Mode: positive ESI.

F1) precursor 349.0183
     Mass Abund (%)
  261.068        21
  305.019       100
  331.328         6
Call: Tentative formulas, best first: C13H9ClF3N2O4+ 0.15. Retention time: 2.1 min.

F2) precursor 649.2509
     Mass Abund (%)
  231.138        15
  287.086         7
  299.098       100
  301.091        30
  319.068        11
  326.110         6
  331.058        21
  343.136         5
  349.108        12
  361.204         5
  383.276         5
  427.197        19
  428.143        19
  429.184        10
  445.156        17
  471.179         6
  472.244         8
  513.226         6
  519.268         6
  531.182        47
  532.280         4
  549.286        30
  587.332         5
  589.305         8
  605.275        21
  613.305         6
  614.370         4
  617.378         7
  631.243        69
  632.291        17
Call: Losses from the precursor: H2O to 631.243. Tentative formulas, best first: C33H37N4O10+ 0.14. Retention time: 2.4 min.

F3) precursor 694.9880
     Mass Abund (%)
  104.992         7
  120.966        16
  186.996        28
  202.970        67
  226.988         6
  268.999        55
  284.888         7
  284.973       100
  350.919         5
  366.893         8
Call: Likely inorganic or metal-containing ion. (p = 0.80). Retention time: 2.7 min.

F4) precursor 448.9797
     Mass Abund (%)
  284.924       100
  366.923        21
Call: Likely inorganic or metal-containing ion. (p = 0.65). Retention time: 2.8 min.

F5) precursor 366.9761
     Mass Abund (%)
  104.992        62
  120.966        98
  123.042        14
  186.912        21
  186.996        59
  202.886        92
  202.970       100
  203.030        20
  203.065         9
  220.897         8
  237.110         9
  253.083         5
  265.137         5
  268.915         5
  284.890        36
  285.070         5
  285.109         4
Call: Likely salt cluster ion: C6H12O10PNa4+. (p = 0.72). Retention time: 2.6 min.

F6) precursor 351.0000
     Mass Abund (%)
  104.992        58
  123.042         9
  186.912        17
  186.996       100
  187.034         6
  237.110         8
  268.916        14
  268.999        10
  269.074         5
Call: Likely salt cluster ion: C8H12O8Na5+. This scan alone may not settle the call. (p = 0.91). Retention time: 2.6 min.

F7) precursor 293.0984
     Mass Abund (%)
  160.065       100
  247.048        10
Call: The ion is C10H17N2O8+. This scan alone may not settle the call. Retention time: 2.3 min.

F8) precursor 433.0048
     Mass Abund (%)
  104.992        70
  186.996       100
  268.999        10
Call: Likely salt cluster ion: C10H15O10Na6+. (p = 0.87). Retention time: 2.6 min.

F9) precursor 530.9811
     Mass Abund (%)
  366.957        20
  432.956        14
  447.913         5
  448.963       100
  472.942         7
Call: Likely inorganic or metal-containing ion. (p = 0.65). Retention time: 2.6 min.

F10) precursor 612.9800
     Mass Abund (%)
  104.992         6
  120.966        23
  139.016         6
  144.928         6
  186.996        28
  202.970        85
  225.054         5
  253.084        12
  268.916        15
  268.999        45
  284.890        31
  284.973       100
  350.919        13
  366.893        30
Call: Likely inorganic or metal-containing ion. (p = 0.80). Retention time: 2.8 min.

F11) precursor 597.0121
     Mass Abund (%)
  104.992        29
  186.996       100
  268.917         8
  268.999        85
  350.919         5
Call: Likely salt cluster ion: C14H21O14Na8+. (p = 0.94). Retention time: 2.6 min.

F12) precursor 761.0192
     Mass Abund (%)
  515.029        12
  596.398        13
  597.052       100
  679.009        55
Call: Likely salt cluster ion: C18H27O18Na10+. This scan alone may not settle the call. (p = 0.84). Retention time: 2.7 min.

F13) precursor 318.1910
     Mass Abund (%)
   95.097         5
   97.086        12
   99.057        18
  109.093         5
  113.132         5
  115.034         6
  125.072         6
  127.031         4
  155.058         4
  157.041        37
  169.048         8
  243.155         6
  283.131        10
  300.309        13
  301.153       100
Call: The ion is C15H28NO6+. This scan alone may not settle the call. Retention time: 2.4 min.

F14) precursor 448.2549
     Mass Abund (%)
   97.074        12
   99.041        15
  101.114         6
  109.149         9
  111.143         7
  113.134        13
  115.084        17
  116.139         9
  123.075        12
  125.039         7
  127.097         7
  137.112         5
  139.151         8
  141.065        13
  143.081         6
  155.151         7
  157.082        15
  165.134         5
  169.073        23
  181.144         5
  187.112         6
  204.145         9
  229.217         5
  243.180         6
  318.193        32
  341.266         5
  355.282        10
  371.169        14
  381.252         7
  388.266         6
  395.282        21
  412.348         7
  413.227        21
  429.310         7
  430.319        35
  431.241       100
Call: By mass alone: 143.081 C6H11N2O2+, 127.097 C5H11N4+. Retention time: 2.4 min.

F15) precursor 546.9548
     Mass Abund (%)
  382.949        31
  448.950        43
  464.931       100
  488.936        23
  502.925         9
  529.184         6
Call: Likely inorganic or metal-containing ion. This scan alone may not settle the call. (p = 0.78). Retention time: 2.8 min.

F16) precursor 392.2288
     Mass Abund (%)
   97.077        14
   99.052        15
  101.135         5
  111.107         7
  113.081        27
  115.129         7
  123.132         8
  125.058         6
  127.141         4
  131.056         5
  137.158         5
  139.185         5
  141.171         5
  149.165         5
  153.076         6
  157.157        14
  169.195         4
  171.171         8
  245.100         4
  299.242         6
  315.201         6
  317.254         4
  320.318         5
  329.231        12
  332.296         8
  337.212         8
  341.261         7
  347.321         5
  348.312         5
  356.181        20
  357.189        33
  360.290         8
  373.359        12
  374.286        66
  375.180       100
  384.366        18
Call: Best ion formula, uncertain: C18H34NO8+. This scan alone may not settle the call. Retention time: 2.4 min.

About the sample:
Sample origin: Homo sapiens
Acquired on: LTQ Velos ETD
Preparation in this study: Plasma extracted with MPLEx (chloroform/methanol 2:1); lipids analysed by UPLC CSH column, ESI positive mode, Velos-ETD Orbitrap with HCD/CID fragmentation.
Material: blood plasma
Method: LC-MS/MS lipidomics, positive mode
Project: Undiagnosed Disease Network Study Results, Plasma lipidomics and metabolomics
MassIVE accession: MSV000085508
